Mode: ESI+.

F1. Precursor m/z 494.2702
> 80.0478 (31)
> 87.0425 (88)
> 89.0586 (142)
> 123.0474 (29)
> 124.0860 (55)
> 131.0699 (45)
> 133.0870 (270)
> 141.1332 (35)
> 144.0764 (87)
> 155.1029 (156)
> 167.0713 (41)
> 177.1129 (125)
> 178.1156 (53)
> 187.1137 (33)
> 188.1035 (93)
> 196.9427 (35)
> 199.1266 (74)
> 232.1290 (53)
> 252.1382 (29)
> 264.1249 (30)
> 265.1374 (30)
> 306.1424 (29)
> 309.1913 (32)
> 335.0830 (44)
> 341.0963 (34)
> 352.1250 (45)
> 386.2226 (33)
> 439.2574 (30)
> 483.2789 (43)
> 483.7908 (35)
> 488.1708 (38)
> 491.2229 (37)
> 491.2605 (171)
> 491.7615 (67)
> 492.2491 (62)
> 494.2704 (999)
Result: Best ion formula, uncertain: C24H41NNaO8+. This ion alone may not settle the call. It comes off at 3.3 min.

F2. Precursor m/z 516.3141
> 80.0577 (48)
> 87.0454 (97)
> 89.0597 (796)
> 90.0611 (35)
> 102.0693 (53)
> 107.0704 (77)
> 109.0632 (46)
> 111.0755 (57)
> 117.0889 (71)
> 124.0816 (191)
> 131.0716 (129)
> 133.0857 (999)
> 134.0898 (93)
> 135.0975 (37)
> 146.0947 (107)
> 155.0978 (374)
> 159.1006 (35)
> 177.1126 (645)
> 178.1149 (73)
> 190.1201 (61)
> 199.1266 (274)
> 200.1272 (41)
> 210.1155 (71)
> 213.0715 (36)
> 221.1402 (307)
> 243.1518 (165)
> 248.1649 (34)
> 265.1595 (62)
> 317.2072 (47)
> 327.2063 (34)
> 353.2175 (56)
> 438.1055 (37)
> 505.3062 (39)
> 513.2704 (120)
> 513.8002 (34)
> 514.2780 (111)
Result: Best ion formula, uncertain: C26H46NO9+. A better scan would help confirm this. It comes off at 3.3 min.
Peak formulas, by exact mass: 89.0597 C4H9O2+ | 107.0704 C4H11O3+ | 133.0857 C6H13O3+ | 177.1126 C8H17O4+ | 221.1402 C13H19NO2+• | 265.1595 C19H21O+ | 353.2175 C16H33O8+

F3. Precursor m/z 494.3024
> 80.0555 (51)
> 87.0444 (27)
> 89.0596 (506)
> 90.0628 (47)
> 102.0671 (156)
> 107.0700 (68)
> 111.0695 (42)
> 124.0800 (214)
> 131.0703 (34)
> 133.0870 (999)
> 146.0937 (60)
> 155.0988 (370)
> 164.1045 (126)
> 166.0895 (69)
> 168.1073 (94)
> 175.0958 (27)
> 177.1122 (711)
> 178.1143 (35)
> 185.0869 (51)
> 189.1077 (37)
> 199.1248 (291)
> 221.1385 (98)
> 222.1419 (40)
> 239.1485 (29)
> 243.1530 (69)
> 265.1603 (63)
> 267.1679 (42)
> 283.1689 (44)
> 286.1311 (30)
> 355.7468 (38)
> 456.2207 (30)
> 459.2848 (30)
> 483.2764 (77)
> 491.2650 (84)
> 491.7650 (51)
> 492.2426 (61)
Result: Small ions: 107.0700 C4H11O3+, 89.0596 C4H9O2+. It comes off at 3.3 min.

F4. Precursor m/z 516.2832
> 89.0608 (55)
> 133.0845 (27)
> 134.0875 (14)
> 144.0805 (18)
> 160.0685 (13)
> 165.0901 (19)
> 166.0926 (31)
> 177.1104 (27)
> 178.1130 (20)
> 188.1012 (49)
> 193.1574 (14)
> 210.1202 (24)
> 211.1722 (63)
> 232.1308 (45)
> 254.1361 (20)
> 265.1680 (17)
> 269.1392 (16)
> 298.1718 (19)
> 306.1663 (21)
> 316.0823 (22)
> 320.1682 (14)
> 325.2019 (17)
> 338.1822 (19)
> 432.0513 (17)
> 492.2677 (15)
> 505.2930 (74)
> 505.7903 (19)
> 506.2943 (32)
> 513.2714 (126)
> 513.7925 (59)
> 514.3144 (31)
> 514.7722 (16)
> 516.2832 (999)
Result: Best ion formula, uncertain: C22H46NO10S+. A better scan would help confirm this. It comes off at 3.3 min.

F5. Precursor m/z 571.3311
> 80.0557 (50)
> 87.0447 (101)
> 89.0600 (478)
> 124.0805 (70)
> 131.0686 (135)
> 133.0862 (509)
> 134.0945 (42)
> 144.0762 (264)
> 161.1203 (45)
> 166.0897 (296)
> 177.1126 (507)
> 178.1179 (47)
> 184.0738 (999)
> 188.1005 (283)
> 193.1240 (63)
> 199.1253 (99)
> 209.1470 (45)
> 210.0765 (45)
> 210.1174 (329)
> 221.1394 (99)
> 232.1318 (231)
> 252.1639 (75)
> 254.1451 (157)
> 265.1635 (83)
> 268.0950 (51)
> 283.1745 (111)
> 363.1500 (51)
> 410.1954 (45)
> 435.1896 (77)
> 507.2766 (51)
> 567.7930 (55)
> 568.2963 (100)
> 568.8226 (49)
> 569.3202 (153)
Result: Small ions: 144.0762 C5H10N3O2+, 133.0862 C6H13O3+, 89.0600 C4H9O2+, 87.0447 C4H7O2+. It comes off at 3.4 min.

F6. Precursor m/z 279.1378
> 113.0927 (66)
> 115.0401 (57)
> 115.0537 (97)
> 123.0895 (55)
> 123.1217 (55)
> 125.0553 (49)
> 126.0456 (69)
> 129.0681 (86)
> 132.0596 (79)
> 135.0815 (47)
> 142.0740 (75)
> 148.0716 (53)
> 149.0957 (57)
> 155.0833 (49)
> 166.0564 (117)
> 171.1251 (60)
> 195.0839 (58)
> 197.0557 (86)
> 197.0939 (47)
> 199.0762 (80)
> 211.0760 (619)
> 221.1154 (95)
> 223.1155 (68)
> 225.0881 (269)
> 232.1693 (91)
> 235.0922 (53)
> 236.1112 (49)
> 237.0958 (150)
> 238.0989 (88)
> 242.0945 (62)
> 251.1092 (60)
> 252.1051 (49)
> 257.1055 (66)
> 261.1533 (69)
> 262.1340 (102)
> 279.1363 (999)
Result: Neutral losses: C5H8 to 211.0760. Small ions: 115.0537 C9H7+. It comes off at 3.3 min.

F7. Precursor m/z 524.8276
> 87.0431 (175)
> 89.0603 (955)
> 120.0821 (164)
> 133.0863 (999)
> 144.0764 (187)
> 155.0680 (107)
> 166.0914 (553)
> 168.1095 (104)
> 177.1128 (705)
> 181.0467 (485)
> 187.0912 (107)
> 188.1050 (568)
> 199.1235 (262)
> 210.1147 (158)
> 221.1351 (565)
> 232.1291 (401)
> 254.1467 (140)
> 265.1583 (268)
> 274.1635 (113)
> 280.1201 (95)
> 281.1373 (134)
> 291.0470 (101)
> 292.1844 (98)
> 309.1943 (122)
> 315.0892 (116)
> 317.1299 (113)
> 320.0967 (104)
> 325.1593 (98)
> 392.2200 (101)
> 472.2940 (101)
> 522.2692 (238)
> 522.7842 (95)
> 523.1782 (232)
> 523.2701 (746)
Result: Small ions: 144.0764 C5H10N3O2+, 133.0863 C6H13O3+, 89.0603 C4H9O2+. It comes off at 3.3 min.

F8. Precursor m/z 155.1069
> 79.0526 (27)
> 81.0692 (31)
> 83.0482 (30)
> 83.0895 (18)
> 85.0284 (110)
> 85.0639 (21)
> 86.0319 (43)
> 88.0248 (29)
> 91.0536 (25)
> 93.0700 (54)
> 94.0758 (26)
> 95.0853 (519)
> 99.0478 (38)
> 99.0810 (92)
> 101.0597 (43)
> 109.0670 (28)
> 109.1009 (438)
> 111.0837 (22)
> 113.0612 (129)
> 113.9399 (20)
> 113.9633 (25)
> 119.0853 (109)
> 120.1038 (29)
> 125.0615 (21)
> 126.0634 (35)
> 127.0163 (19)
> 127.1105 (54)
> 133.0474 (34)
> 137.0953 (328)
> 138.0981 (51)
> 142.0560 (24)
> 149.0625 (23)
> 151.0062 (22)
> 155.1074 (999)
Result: C9H15O2+; most likely C9H14O2 as [M+H]+. No structure assigned. It comes off at 3.4 min.
Peak formulas, by exact mass: 81.0692 C6H9+ loss of C3H6O2 | 83.0482 C5H7O+ loss of C4H8O | 85.0284 C4H5O2+ loss of C5H10 | 91.0536 C7H7+ loss of C2H8O2 | 93.0700 C7H9+ loss of C2H6O2 | 95.0853 C7H11+ loss of C2H4O2 | 99.0810 C6H11O+ loss of C3H4O | 101.0597 C5H9O2+ loss of C4H6 | 109.1009 C8H13+ loss of CH2O2 | 119.0853 C9H11+ loss of 2 H2O | 137.0953 C9H13O+ loss of H2O | 155.1074 C9H15O2+ precursor
Candidates for C9H14O2 [M+H]+, with the chance of each: 5-pent-1-enyloxolan-2-one, CCCC=CC1CCC(=O)O1: 14% | 5-(3-methylbut-1-enyl)oxolan-2-one, CC(C)C=CC1CCC(=O)O1: 4% | not listed: 82%

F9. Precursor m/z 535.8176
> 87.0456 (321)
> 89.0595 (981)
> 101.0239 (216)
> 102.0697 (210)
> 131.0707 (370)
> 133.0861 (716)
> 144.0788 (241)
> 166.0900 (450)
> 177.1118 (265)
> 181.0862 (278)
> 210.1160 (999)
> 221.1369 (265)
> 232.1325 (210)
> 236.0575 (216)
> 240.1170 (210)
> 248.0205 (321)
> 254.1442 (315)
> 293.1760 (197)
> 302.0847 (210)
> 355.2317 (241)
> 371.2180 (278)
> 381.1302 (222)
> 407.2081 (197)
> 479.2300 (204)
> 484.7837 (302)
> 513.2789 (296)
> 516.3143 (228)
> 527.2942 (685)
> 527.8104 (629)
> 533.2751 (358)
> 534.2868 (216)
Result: Small ions: 133.0861 C6H13O3+, 131.0707 C6H11O3+, 101.0239 C4H5O3+, 89.0595 C4H9O2+. It comes off at 3.3 min.

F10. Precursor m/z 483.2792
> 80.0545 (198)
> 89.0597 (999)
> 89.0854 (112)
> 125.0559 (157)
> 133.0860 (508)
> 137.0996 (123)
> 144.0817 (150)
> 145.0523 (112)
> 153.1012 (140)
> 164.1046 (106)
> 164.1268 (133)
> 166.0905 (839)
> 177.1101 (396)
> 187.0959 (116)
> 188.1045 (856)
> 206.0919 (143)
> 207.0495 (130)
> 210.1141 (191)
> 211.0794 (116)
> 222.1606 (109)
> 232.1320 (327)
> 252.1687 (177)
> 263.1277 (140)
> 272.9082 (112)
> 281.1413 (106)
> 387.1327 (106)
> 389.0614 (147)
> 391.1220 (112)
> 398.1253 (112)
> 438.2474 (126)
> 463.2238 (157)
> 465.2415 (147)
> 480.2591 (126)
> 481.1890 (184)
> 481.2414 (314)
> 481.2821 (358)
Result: Small ions: 133.0860 C6H13O3+, 89.0597 C4H9O2+. It comes off at 3.3 min.

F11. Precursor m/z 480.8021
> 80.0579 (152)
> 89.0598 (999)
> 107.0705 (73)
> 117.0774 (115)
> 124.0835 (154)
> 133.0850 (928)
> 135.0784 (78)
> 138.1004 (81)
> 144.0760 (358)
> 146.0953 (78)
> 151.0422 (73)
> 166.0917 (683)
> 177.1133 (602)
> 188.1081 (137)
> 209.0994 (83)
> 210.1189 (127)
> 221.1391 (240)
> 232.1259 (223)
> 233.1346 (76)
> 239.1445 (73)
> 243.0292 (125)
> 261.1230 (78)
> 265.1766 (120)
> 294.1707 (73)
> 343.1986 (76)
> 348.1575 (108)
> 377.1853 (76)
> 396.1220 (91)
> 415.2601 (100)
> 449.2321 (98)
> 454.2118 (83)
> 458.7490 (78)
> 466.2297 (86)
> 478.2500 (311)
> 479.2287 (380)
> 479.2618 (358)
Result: Small ions: 107.0705 C4H11O3+, 89.0598 C4H9O2+. It comes off at 3.3 min.

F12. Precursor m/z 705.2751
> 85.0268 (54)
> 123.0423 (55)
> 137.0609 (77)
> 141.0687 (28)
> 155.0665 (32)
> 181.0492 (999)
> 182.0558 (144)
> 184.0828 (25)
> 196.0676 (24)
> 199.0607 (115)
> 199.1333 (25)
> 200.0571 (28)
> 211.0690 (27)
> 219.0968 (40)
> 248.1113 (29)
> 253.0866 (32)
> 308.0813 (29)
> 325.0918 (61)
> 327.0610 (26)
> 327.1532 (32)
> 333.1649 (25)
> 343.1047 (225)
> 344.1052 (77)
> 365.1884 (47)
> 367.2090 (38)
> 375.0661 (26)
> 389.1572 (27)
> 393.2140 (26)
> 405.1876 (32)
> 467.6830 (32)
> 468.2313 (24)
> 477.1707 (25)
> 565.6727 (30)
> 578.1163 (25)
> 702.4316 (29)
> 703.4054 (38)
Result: Best ion formula, uncertain: C35H45O15+. A better scan would help confirm this. It comes off at 3.3 min.
Peak formulas, by exact mass: 181.0492 C9H9O4+ | 199.0607 C9H11O5+ | 325.0918 C15H17O8+

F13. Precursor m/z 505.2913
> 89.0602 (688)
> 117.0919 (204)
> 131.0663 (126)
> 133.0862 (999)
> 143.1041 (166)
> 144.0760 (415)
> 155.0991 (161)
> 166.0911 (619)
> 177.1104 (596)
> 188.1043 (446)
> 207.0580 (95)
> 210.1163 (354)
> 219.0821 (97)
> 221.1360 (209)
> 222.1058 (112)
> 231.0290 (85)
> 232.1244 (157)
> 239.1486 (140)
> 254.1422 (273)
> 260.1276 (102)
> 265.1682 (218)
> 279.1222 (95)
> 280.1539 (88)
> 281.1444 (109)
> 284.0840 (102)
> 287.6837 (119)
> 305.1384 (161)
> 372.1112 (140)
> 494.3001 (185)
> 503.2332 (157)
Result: Small ions: 133.0862 C6H13O3+, 89.0602 C4H9O2+. It comes off at 3.3 min.

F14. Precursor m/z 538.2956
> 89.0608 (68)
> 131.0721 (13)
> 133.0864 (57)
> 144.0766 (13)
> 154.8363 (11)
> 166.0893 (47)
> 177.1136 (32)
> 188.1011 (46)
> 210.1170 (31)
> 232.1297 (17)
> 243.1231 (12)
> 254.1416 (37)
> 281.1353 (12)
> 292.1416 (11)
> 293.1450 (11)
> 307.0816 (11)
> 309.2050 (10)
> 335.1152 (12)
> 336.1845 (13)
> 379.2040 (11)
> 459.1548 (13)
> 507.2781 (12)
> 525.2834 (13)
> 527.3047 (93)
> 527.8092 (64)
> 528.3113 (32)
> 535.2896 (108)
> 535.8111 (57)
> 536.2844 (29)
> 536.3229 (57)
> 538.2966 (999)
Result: Best ion formula, uncertain: C26H45NNaO9+. This ion alone may not settle the call. It comes off at 3.3 min.

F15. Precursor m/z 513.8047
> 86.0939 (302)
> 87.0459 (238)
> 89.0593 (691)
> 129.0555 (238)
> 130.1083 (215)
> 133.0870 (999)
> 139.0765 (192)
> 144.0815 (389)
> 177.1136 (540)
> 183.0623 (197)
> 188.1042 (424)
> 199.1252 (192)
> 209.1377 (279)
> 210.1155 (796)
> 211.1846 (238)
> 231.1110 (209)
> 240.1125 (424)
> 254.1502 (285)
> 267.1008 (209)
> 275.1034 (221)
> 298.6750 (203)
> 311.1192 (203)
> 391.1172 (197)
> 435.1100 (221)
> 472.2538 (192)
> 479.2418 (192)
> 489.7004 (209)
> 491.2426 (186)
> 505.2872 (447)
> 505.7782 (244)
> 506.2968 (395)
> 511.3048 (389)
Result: Small ions: 144.0815 C10H10N+, 89.0593 C4H9O2+. It comes off at 3.3 min.

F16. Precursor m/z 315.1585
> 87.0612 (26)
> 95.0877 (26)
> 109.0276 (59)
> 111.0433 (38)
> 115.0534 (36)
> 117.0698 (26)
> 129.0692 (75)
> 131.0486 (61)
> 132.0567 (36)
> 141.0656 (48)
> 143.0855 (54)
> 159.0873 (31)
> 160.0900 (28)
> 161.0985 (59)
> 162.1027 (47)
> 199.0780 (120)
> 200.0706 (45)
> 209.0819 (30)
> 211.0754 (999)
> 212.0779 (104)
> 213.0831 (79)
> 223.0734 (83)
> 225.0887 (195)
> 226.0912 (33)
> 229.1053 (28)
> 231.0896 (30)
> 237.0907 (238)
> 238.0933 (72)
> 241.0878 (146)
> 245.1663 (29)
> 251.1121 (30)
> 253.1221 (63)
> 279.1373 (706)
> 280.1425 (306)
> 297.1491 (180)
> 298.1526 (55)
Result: C19H23O4+; most likely C19H22O4 as [M+H]+. No structure assigned. A better scan would help confirm this. It comes off at 3.3 min.
Peak formulas, by exact mass: 109.0276 C6H5O2+ | 129.0692 C10H9+ | 131.0486 C9H7O+ | 143.0855 C11H11+ | 211.0754 C14H11O2+ | 237.0907 C16H13O2+ loss of C3H10O2 | 253.1221 C17H17O2+ loss of C2H6O2 | 279.1373 C19H19O2+ loss of 2 H2O | 297.1491 C19H21O3+ loss of H2O
